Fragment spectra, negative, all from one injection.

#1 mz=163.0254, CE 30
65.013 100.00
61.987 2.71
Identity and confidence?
The ion is C5H7O6-. Another ion of the same compound would help confirm this. Some main peaks are unassigned, so the spectrum may be mixed. RT = 55 s

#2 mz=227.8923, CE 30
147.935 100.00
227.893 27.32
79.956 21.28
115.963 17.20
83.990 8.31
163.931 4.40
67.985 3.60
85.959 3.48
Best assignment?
Reads as inorganic or metal-containing ion. RT = 56 s

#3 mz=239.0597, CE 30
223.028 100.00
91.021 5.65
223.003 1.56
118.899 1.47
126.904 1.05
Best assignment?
Tentative formulas, best first: C8H15O6S- (score 0.77, explains 78%); C11H12ClN2O2- (score 0.11, explains 63%). Top candidate: [M-H]- of C8H16O6S. Assuming C8H15O6S-: fragment formulas: 223.028 C7H11O6S-, 91.021 C3H7OS-. RT = 52 s

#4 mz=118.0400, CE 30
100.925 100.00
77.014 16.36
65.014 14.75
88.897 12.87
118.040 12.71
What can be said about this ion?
The ion is C6H4N3-. A better scan would help confirm this. RT = 57 s

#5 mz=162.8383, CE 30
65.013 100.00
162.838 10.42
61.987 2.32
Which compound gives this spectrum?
Reads as inorganic or metal-containing ion. A better scan would help confirm this. The spectrum may be mixed. RT = 55 s

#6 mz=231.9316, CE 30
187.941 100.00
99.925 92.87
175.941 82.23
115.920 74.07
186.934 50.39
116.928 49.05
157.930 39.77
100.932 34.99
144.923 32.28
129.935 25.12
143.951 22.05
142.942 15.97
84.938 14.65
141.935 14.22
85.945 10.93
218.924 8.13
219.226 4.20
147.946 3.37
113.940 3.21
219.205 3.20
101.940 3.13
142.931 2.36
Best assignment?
Reads as inorganic or metal-containing ion. RT = 57 s

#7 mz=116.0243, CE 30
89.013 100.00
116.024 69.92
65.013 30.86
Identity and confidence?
Ion C6H2N3-, likely [M-H]- of C6H3N3; structure open. A better scan would help confirm this. RT = 56 s

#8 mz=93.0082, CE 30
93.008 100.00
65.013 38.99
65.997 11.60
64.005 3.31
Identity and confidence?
Tentatively 2-(hydroxymethylidene)propanedinitrile, N#CC(C#N)=CO (C4H2N2O, [M-H]-). RT = 53 s.
Peak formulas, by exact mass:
- 65.013: C3HN2-
- 65.997: C3NO-
- 93.008: C4HN2O- precursor
Possible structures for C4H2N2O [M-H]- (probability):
- 2-(hydroxymethylidene)propanedinitrile, N#CC(C#N)=CO, p=0.52
- other, p=0.48

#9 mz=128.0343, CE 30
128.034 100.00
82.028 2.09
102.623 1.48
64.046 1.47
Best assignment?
Best ion formula, uncertain: C5H6NO3-. A better scan would help confirm this. RT = 53 s

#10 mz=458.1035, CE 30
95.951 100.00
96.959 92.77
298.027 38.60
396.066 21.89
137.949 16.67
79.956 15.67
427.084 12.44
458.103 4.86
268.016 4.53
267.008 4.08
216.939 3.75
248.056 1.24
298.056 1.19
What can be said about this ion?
Tentative formulas, best first: C19H25NO8PS- (score 0.50, explains 100%). Top candidate: [M-H]- of C19H26NO8PS. Assuming C19H25NO8PS-: main product ions: 396.066 C17H19NO6PS-, 298.027 C12H13NO4PS-, 268.016 C11H11NO3PS-, 267.008 C8H12O6PS-, 137.949 CNO5S-, 96.959 HO4S-. RT = 56 s

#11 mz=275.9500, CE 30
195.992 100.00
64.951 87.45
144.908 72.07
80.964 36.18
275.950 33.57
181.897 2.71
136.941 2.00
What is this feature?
Reads as inorganic or metal-containing ion. RT = 54 s

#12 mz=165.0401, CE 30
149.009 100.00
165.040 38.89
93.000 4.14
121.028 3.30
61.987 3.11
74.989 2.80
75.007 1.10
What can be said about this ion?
Tentative formulas, best first: C6H5N4O2- (score 0.40, explains 70%). RT = 53 s

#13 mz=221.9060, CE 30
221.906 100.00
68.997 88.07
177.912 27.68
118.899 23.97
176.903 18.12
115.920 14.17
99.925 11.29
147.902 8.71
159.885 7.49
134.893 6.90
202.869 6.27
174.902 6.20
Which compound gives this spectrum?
Reads as inorganic or metal-containing ion. RT = 52 s

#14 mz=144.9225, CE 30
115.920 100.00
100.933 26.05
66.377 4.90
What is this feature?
Reads as inorganic or metal-containing ion. RT = 57 s

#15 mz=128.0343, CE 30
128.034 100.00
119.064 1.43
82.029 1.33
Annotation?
Best ion formula, uncertain: C5H6NO3-. A better scan would help confirm this. RT = 56 s

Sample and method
Organism: Arabidopsis thaliana
Acquired on: Thermo Q Exactive HF hybrid Orbitrap
This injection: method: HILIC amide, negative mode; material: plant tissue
Title: Arabidopsis Nit1 knockout metabolomics
Repository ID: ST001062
